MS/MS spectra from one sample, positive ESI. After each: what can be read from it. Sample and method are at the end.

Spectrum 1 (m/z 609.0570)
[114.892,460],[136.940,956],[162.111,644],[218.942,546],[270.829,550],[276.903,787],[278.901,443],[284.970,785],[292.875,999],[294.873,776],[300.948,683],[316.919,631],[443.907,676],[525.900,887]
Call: Likely inorganic or metal-containing ion. This scan alone may not settle the call. Confidence 0.78. Retention time: 0.4 min.

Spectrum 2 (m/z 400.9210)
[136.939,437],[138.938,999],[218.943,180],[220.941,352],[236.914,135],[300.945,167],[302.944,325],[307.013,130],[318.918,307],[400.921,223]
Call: Likely inorganic or metal-containing ion. Confidence 0.80. Retention time: 0.4 min.

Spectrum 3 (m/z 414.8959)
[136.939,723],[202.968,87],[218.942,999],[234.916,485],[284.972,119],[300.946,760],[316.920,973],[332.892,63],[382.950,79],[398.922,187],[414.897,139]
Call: Likely inorganic or metal-containing ion. Confidence 0.80. Retention time: 0.5 min.

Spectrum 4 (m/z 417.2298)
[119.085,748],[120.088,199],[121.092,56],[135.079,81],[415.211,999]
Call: Fragments with one fitting formula: 119.085 C9H11+. Ranked ion formulas (unconfirmed): C23H34N2O3P+, score 0.45. Retention time: 0.6 min.

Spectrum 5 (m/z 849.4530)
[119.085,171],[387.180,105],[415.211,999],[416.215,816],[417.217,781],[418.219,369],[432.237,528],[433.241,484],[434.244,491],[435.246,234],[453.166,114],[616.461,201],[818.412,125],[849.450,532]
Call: Neutral losses: CH5N to 818.412. Fragments with one fitting formula: 119.085 C9H11+. Retention time: 0.6 min.

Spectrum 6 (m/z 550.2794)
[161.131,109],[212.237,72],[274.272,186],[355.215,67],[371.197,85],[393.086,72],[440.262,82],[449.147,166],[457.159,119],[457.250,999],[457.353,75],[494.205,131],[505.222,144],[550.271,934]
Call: Neutral losses: C2H7N to 505.222. Fragments with one fitting formula: 161.131 C12H17+. Ranked ion formulas (unconfirmed): C27H45NNaO7S+, score 0.09. Retention time: 1.0 min.

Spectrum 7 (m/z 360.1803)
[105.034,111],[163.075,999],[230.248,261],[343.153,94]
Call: Tentative composition C20H26NO5+. Confidence 0.81. Retention time: 1.0 min.
Peaks:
- 105.034 C7H5O+
- 163.075 C10H11O2+
- 343.153 C20H23O5+ (loss of NH3)

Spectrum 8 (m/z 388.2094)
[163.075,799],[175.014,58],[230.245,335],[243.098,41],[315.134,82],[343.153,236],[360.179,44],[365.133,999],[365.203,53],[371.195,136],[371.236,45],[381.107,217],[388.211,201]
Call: Tentative composition C22H30NO5+. This scan alone may not settle the call. Some main peaks are unassigned, so the spectrum may be mixed. Retention time: 1.0 min.

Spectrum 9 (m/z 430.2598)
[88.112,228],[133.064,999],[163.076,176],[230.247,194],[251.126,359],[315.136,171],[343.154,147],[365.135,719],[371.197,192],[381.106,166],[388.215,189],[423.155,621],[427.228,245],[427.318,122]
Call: Neutral losses: C3H6 to 388.215. Fragments with one fitting formula: 88.112 C5H14N+. Retention time: 1.0 min.

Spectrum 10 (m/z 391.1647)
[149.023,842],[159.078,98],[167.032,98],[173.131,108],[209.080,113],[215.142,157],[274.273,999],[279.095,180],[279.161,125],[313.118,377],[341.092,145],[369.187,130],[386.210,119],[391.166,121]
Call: Tentative composition C21H24N2NaO4+. This scan alone may not settle the call. Confidence 0.79. Retention time: 1.1 min.
Structure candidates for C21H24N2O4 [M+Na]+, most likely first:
- Carmoterol, COc1ccc(CC(C)NCC(O)c2ccc(O)c3[nH]c(=O)ccc23)cc1, p=10%
- none of these, p=90%
Peaks:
- 149.023 C8H5O3+
- 159.078 C9H12NaO+
- 167.032 C8H7O4+
- 209.080 C11H13O4+
- 215.142 C15H19O+
- 279.161 C19H21NO+•
- 391.166 C21H24N2NaO4+ precursor

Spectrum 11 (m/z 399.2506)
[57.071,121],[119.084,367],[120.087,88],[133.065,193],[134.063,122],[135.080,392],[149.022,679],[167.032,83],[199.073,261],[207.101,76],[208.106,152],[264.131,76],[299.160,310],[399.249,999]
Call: Tentative composition C18H40O7P+. Confidence 0.88. Retention time: 1.2 min.
Peaks:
- 57.071 C4H9+
- 119.084 C9H11+
- 133.065 C9H9O+
- 135.080 C9H11O+
- 199.073 C6H16O5P+
- 207.101 C12H15O3+
- 299.160 C12H28O6P+
- 399.249 C18H40O7P+ precursor

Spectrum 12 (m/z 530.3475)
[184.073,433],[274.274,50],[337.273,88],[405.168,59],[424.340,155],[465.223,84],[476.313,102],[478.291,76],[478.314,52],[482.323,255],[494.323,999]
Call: Neutral losses: 3 H2O to 476.313. Ranked ion formulas (unconfirmed): C31H48NO6+, score 0.49. Retention time: 1.3 min.

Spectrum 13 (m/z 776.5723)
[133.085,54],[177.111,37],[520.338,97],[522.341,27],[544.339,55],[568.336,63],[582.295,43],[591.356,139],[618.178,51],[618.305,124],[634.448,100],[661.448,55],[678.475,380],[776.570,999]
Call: Tentative composition C38H82NO14+. The call may need more than this one scan. Retention time: 1.4 min.

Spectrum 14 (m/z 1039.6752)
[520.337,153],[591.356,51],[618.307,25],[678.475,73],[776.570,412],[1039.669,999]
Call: A weak lead: LPC 18:2, C26H50NO7P, [2M+H]+. This ion alone may not settle the call. Confidence 0.50. Retention time: 1.4 min.
Peaks:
- 678.475 C35H68NO11+
- 1039.669 C52H101N2O14P2+ precursor

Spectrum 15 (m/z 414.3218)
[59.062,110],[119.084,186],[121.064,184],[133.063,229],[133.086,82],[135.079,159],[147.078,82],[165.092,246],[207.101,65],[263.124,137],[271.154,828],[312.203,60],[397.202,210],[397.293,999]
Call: Tentatively CCCCCCC(C)(C)c1ccc(OCCOCCOCCOCCO)cc1 or a related isomer (C23H40O5, [M+NH4]+). Confidence 0.51. Retention time: 1.6 min.
Structure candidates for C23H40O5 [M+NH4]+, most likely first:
- CCCCCCC(C)(C)c1ccc(OCCOCCOCCOCCO)cc1, p=43%
- nonoxynol 4, CCCCCCCCCc1ccc(OCCOCCOCCOCCO)cc1, p=14%
- CCCCCC(C)(CC)c1ccc(OCCOCCOCCOCCO)cc1, p=3%
- none of these, p=40%
Peaks:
- 119.084 C9H11+
- 121.064 C8H9O+
- 135.079 C9H11O+
- 207.101 C12H15O3+
- 271.154 C14H23O5+
- 397.293 C23H41O5+ (loss of NH3)

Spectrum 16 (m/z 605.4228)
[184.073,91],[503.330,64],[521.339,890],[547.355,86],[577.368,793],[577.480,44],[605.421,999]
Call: Tentative composition C30H62NaO10+. This ion alone may not settle the call. Some main peaks are unassigned, so the spectrum may be mixed. Retention time: 1.6 min.

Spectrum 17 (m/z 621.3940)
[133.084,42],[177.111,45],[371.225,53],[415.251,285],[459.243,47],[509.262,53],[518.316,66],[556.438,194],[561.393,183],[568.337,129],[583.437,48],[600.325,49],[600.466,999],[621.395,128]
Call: The ion is C30H62KO10+. This ion alone may not settle the call. Some main peaks are unassigned, so the spectrum may be mixed. Retention time: 1.7 min.

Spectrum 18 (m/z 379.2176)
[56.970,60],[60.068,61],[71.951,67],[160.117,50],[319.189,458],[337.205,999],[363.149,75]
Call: C24H28FN2O+; most likely C24H27FN2O as [M+H]+. No structure assigned. Confidence 0.70. Retention time: 1.9 min.
Peaks:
- 337.205 C22H26FN2+ (loss of C2H2O)

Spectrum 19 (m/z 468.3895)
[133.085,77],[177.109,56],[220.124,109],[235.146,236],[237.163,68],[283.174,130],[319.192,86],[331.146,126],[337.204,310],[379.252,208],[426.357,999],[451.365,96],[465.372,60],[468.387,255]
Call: Tentative composition C24H54NO7+. This scan alone may not settle the call. Retention time: 1.9 min.

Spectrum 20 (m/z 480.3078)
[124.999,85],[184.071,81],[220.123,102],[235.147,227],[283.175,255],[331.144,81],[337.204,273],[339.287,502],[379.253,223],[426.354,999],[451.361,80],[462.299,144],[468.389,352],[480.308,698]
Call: Tentative composition C23H47NO7P+. Retention time: 1.9 min.

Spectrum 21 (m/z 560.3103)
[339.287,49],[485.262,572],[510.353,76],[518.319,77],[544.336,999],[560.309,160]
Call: Tentative composition C26H52KNO7P+. This ion alone may not settle the call. Some main peaks are unassigned, so the spectrum may be mixed. Retention time: 1.9 min.

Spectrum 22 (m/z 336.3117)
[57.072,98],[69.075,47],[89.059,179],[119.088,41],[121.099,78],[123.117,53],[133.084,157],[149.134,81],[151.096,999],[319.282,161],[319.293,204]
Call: Likely Triethylene Glycol Monododecyl Ether, CCCCCCCCCCCCOCCOCCOCCO or a close isomer (C18H38O4, [M+NH4]+). Likely class: Organooxygen compounds. This scan alone may not settle the call. Confidence 0.73. Retention time: 1.9 min.
Structure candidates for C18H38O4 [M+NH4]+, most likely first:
- Triethylene Glycol Monododecyl Ether, CCCCCCCCCCCCOCCOCCOCCO, p=73%
- 2-[2-[2-(10-methylundecoxy)ethoxy]ethoxy]ethanol, CC(C)CCCCCCCCCOCCOCCOCCO, p=3%
- none of these, p=24%
Peaks:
- 123.117 C9H15+
- 151.096 C6H15O4+
- 319.282 C18H39O4+ (loss of NH3)

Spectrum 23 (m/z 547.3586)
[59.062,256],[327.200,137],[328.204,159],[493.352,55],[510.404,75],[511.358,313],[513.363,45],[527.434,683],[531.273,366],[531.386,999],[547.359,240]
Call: Tentative composition C27H56KO8+. This ion alone may not settle the call. Some main peaks are unassigned, so the spectrum may be mixed. Retention time: 2.1 min.

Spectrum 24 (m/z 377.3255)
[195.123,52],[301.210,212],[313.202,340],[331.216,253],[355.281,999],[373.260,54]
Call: Tentative composition C21H45O5+. This scan alone may not settle the call. Some main peaks are unassigned, so the spectrum may be mixed. Retention time: 2.2 min.

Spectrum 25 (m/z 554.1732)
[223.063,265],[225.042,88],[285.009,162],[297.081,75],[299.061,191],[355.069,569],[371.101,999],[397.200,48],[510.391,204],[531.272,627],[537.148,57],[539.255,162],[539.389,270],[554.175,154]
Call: Tentatively Aseripide, CC(C(=O)O)c1cccc(NC(=O)NCC(=O)N2C(C(=O)OC(C)(C)C)CSC2c2ccccc2F)c1 or a related isomer (C26H30FN3O6S, [M+Na]+). This scan alone may not settle the call. Confidence 0.68. Retention time: 2.9 min.
Structure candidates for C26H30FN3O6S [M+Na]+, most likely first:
- Aseripide, CC(C(=O)O)c1cccc(NC(=O)NCC(=O)N2C(C(=O)OC(C)(C)C)CSC2c2ccccc2F)c1, p=68%
- none of these, p=32%
Peaks:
- 537.148 C26H27FN2NaO6S+ (loss of NH3)
- 554.175 C26H30FN3NaO6S+ precursor

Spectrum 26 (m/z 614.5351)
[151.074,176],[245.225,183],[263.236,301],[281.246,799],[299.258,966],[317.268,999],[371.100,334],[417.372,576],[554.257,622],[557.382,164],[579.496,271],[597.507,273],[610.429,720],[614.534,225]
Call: Tentative composition C36H72NO6+. This scan alone may not settle the call. Confidence 0.69. Retention time: 3.0 min.
Peaks:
- 151.074 C9H11O2+
- 245.225 C18H29+
- 263.236 C18H31O+
- 281.246 C18H33O2+
- 299.258 C18H35O3+
- 317.268 C18H37O4+
- 579.496 C36H67O5+ (loss of H2O + NH3)
- 597.507 C36H69O6+ (loss of NH3)
- 614.534 C36H72NO6+ precursor

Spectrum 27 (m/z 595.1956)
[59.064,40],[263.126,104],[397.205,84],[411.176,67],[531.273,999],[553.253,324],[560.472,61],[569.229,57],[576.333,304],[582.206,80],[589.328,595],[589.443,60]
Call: Tentative composition C28H33FN4NaO6S+. This ion alone may not settle the call. Some main peaks are unassigned, so the spectrum may be mixed. Retention time: 3.1 min.

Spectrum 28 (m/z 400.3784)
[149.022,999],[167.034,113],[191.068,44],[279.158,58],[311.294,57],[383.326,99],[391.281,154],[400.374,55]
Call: Tentative composition C24H50NO3+. Retention time: 3.4 min.

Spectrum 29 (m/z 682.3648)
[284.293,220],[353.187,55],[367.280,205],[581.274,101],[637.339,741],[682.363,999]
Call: Unassigned. Retention time: 3.5 min.

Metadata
Run type: pooled QC
Study: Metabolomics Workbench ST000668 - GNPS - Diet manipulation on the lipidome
